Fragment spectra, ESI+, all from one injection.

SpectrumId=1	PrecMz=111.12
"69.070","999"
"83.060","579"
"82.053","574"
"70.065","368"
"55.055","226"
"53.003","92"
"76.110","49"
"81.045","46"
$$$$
No confident match or formula. tR 725 s.

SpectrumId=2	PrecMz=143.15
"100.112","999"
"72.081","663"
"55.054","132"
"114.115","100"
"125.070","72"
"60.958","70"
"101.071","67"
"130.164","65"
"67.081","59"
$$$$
Possibly a dimer of the ion at 72.081. tR 723 s.

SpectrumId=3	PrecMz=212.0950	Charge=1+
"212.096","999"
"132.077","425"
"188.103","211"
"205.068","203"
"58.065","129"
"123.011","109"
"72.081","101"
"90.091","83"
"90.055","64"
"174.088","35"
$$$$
Fragments with one fitting formula: 90.091 C4H12NO+, 90.055 C3H8NO2+, 72.081 C4H10N+, 58.065 C3H8N+. tR 716 s.

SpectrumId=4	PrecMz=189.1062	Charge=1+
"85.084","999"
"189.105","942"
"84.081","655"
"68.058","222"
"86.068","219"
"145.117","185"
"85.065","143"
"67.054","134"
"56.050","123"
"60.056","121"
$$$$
Ion formula C7H14N3O3+; adduct and structure open. The selected precursor is its M+1 isotope peak. tR 710 s.

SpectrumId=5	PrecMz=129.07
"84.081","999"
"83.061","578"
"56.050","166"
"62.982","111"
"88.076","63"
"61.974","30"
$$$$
Not annotated. tR 712 s.

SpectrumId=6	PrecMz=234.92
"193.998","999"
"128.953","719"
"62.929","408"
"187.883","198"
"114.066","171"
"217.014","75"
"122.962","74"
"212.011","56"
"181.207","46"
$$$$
Likely inorganic or metal-containing ion. Confidence 0.80. tR 724 s.

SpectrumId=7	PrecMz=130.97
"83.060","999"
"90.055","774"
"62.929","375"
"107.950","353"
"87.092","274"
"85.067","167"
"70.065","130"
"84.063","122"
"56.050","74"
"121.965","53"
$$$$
Likely inorganic or metal-containing ion. A better scan would help confirm this. Confidence 0.77. tR 730 s.

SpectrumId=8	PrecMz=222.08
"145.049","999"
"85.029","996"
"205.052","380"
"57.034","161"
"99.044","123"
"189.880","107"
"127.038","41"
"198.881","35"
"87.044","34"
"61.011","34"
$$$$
Fragments with one fitting formula: 145.049 C6H9O4+, 99.044 C5H7O2+, 85.029 C4H5O2+, 57.034 C3H5O+. tR 713 s.

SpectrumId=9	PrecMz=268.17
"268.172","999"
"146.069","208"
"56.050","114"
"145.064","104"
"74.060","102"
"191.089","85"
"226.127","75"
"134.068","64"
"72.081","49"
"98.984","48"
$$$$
Fragments with one fitting formula: 145.064 C10H9O+, 74.060 C3H8NO+, 72.081 C4H10N+, 56.050 C3H6N+. tR 727 s.

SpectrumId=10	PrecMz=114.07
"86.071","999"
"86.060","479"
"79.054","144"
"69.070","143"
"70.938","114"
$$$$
Not annotated. tR 725 s.

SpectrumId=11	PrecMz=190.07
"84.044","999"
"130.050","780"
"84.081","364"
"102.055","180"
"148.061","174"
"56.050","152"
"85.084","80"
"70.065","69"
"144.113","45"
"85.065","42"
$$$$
Fragments with one fitting formula: 148.061 C5H10NO4+, 130.050 C5H8NO3+, 102.055 C4H8NO2+, 84.081 C5H10N+, 84.044 C4H6NO+, 70.065 C4H8N+, 56.050 C3H6N+. tR 712 s.

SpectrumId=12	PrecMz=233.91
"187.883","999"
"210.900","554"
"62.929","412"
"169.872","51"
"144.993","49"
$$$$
Likely inorganic or metal-containing ion. Confidence 0.80. tR 723 s.

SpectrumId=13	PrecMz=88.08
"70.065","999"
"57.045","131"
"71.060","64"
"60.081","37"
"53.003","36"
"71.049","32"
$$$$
No confident match or formula. tR 713 s.

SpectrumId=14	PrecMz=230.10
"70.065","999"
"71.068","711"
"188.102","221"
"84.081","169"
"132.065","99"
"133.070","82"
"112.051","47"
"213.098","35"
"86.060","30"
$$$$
Fragments with one fitting formula: 132.065 C5H10NO3+, 84.081 C5H10N+, 70.065 C4H8N+. tR 709 s.

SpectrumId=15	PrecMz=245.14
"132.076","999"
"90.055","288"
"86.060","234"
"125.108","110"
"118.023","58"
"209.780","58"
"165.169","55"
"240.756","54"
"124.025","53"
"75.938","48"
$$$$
Fragments with one fitting formula: 125.108 C7H13N2+, 86.060 C4H8NO+. tR 724 s.

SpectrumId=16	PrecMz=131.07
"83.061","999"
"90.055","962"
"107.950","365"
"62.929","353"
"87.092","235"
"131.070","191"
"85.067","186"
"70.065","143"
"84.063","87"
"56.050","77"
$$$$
Fragments with one fitting formula: 90.055 C3H8NO2+, 83.061 C4H7N2+, 70.065 C4H8N+, 56.050 C3H6N+. tR 728 s.

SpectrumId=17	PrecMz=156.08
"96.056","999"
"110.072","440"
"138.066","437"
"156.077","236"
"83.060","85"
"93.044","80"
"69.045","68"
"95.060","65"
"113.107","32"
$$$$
No annotation. tR 713 s.

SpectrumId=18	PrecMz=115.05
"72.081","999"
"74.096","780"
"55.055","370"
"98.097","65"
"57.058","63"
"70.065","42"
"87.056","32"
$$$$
Unassigned. tR 722 s.

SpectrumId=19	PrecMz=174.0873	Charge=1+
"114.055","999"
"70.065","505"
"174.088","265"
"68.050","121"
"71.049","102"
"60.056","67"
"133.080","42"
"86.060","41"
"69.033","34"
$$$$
Fragments with one fitting formula: 114.055 C5H8NO2+, 71.049 C4H7O+, 70.065 C4H8N+, 68.050 C4H6N+. tR 722 s.

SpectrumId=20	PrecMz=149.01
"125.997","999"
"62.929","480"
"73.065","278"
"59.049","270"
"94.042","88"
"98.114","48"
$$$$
Unknown. tR 720 s.

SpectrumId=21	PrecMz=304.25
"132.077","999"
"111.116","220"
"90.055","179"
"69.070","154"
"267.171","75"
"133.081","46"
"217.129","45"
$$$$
Fragments with one fitting formula: 111.116 C8H15+, 90.055 C3H8NO2+, 69.070 C5H9+. tR 726 s.

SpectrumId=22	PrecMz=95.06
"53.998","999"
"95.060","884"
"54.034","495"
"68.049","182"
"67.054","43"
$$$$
Fragments with one fitting formula: 68.049 C4H6N+. tR 718 s.

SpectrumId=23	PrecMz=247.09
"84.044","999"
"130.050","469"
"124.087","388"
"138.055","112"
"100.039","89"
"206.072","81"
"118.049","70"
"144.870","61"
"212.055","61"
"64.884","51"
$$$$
Fragments with one fitting formula: 124.087 C6H10N3+, 84.044 C4H6NO+. tR 723 s.

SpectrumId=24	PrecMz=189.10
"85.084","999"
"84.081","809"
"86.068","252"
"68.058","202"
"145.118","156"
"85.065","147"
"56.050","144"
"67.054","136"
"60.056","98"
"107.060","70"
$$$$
Fragments with one fitting formula: 107.060 C6H7N2+, 85.065 C5H9O+, 84.081 C5H10N+, 67.054 C5H7+, 56.050 C3H6N+. tR 712 s.

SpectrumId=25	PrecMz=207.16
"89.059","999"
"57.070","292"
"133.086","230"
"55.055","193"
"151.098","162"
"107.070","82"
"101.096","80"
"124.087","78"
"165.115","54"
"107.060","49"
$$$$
Fragments with one fitting formula: 151.098 C7H11N4+, 133.086 C6H13O3+, 124.087 C6H10N3+, 101.096 C6H13O+, 89.059 C4H9O2+, 57.070 C4H9+. tR 711 s.

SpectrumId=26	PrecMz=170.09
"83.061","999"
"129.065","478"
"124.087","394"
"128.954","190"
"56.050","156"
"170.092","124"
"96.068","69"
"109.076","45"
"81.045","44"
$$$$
Fragments with one fitting formula: 56.050 C3H6N+. tR 725 s.

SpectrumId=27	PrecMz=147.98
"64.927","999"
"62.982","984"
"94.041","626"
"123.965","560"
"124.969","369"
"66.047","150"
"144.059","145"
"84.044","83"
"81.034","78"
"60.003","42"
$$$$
Likely inorganic or metal-containing ion. Confidence 0.80. tR 718 s.

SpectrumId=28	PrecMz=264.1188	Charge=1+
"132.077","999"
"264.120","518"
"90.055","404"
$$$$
Fragments with one fitting formula: 90.055 C3H8NO2+. tR 717 s.

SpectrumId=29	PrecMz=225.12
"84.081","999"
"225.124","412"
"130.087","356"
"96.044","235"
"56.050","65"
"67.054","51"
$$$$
Fragments with one fitting formula: 130.087 C6H12NO2+, 84.081 C5H10N+, 67.054 C5H7+, 56.050 C3H6N+. tR 712 s.

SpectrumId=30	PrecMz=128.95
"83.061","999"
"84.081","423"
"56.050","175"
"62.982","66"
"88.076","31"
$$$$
Not annotated. tR 714 s.

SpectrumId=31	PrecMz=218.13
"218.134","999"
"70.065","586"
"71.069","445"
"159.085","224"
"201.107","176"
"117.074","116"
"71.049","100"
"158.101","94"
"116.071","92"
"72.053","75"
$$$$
Fragments with one fitting formula: 71.049 C4H7O+, 70.065 C4H8N+. tR 717 s.

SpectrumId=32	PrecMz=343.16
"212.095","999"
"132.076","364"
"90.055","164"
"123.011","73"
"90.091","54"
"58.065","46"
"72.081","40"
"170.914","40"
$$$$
Fragments with one fitting formula: 90.091 C4H12NO+, 90.055 C3H8NO2+. tR 730 s.

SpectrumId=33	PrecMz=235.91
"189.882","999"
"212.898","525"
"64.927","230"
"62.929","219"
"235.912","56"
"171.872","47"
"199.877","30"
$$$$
Likely inorganic or metal-containing ion. Confidence 0.80. tR 711 s.

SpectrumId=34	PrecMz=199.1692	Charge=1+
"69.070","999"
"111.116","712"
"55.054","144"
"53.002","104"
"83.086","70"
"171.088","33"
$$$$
Fragments with one fitting formula: 83.086 C6H11+, 69.070 C5H9+, 55.054 C4H7+. tR 714 s.

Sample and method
Organism: Homo sapiens
MS platform: Q Exactive
Run details: method: pHILIC, Q Exactive, positive mode MS/MS; smoking: ExSmoker; clinical group: resistant hypertension patients; extract: chloroform/methanol/water (1:3:1); material: urine
Title: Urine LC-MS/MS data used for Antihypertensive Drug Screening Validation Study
